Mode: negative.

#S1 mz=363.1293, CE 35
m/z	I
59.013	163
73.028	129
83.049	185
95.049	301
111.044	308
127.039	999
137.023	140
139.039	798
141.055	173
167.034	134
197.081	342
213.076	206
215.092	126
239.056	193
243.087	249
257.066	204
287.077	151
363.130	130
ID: C15H23O10-; most likely C15H24O10 as [M-H]-. No structure assigned. Observed at 2.3 min.

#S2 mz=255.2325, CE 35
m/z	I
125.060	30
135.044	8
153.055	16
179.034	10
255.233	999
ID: C16H31O2-; most likely C16H32O2 as [M-H]-. No structure assigned. Observed at 2.1 min.

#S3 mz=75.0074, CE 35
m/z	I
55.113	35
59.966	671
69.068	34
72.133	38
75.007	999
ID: Likely inorganic or metal-containing ion. A better scan would help confirm this. (p = 0.78). Observed at 2.7 min.

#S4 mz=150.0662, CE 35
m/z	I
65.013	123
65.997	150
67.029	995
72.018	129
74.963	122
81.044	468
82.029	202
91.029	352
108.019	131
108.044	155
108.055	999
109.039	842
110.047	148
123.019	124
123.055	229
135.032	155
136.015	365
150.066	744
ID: Precursor loses HCN to 123.055, C2H2O to 108.055, C3H6 to 108.019. Observed at 2.2 min.

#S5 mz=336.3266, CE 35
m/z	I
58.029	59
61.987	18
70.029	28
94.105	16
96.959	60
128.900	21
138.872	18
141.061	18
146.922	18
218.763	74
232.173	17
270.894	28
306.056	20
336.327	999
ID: Ion formula probably C22H42NO-. A better scan would help confirm this. Observed at 2.4 min.

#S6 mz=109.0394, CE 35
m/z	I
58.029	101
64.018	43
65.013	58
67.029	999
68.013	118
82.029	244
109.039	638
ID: Precursor loses HCN to 82.029, C2H2O to 67.029. Observed at 2.1 min.

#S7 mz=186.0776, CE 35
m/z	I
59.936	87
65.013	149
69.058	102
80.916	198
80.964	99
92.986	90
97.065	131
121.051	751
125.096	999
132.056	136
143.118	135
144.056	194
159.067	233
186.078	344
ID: The ion is C9H8N5-. A better scan would help confirm this. Observed at 2.5 min.

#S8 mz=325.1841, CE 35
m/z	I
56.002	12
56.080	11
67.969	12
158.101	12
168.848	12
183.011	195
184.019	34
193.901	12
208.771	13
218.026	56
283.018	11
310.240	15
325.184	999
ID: Ion formula probably C18H29O3S-. Observed at 2.2 min.

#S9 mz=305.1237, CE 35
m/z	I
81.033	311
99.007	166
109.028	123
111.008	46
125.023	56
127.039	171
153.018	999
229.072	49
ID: C13H21O8-; most likely C13H22O8 as [M-H]-. No structure assigned. Observed at 2.1 min.

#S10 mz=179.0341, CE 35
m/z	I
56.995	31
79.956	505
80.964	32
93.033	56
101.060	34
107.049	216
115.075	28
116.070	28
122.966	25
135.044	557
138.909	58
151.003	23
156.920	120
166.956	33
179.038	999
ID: Precursor loses CO2 to 135.044. The spectrum may be mixed. Observed at 2.1 min.

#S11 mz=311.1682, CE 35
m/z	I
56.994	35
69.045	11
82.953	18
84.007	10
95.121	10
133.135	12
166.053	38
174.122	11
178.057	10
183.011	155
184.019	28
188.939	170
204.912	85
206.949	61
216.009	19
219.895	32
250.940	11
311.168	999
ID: C17H27O3S-; most likely C17H28O3S as [M-H]-. No structure assigned. Observed at 2.2 min.

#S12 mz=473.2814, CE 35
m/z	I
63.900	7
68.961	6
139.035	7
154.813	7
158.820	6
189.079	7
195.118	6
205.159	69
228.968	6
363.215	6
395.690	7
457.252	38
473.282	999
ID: Ion formula probably C28H42O4P-. A better scan would help confirm this. Observed at 2.0 min.

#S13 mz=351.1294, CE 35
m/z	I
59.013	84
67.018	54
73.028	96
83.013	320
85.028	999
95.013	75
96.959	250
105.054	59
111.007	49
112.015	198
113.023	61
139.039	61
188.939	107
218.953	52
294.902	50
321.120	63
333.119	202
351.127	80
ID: Ion formula probably C14H23O10-. Observed at 2.3 min.

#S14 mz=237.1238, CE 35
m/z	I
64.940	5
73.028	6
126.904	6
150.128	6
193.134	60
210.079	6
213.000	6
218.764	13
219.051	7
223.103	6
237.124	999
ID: The ion is C12H17N2O3-. A better scan would help confirm this. Observed at 2.4 min.

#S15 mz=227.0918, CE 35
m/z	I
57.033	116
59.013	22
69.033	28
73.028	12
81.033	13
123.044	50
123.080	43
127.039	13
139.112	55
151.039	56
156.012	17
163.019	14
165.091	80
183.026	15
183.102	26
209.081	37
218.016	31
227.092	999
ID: Ion formula probably C11H15O5-. Observed at 2.0 min.

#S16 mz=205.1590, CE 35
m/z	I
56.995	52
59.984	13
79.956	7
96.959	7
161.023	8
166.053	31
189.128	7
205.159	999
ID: Ion formula probably C14H21O-. May be an in-source fragment. Observed at 2.3 min.

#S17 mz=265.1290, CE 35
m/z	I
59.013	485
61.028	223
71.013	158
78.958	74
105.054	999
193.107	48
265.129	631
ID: C11H21O7-; most likely C11H22O7 as [M-H]-. No structure assigned. Observed at 2.4 min.

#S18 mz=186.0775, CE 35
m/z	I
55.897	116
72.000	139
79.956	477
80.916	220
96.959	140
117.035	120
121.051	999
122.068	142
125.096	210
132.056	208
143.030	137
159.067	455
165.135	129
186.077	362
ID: The ion is C9H8N5-. A better scan would help confirm this. Observed at 2.1 min.

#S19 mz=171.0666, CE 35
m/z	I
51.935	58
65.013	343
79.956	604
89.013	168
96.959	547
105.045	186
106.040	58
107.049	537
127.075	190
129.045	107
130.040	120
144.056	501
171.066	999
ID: The ion is C9H7N4-. May be an in-source fragment. The spectrum may be mixed. Observed at 2.6 min.

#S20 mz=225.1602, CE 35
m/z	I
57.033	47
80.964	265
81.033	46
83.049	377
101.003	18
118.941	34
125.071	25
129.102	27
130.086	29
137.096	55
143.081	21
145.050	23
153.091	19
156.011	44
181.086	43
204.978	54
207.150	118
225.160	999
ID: The ion is C12H21N2O2-. A better scan would help confirm this. Observed at 2.3 min.

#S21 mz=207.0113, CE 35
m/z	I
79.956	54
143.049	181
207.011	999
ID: The ion is C10H7O3S-. A better scan would help confirm this. Observed at 2.0 min.

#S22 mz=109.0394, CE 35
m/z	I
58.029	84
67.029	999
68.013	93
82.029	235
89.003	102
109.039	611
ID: Precursor loses HCN to 82.029, C2H2O to 67.029. Observed at 2.5 min.

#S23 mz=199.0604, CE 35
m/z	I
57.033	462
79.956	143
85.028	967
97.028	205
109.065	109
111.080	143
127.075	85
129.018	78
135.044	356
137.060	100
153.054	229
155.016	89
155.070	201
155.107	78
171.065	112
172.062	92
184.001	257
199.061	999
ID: Precursor loses CO to 171.065, CO2 to 155.070, CH2O2 to 153.054, CH2O2 + H2O to 135.044. Observed at 2.4 min.

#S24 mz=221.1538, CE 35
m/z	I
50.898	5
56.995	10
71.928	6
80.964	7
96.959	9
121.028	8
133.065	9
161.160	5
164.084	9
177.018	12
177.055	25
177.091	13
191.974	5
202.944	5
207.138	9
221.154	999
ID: Ion formula probably C14H21O2-. May be an in-source fragment. Observed at 2.0 min.

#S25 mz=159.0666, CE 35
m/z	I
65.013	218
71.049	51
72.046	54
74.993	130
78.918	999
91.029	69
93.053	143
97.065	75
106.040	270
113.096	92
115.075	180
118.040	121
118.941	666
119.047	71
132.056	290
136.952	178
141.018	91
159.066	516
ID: Precursor loses HCN to 132.056. Observed at 2.6 min.

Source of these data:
Acquired on: Q Exactive
This injection: run type: blank; method: HILIC negative mode DDA
Title: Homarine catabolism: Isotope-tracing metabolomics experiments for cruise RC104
